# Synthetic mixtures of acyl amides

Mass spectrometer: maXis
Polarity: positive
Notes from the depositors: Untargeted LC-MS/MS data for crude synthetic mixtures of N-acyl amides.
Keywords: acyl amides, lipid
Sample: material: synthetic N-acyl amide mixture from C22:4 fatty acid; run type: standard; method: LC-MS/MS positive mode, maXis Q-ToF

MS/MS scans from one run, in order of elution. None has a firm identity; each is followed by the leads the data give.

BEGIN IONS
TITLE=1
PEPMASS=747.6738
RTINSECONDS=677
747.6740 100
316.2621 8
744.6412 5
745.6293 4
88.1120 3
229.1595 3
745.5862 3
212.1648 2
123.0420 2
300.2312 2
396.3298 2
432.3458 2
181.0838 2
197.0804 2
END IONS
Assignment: Fragments with one fitting formula: 88.1120 C5H14N+.

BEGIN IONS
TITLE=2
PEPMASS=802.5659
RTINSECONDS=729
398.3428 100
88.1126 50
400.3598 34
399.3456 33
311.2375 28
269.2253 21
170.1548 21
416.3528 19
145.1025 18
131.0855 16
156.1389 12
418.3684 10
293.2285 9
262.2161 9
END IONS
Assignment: Fragments with one fitting formula: 170.1548 C10H20NO+, 156.1389 C9H18NO+, 131.0855 C10H11+, 88.1126 C5H14N+.

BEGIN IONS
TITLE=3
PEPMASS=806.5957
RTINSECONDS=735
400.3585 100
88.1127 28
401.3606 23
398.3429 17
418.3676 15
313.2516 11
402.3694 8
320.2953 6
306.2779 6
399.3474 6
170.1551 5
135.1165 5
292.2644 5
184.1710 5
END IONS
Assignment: Fragments with one fitting formula: 170.1551 C10H20NO+, 88.1127 C5H14N+.
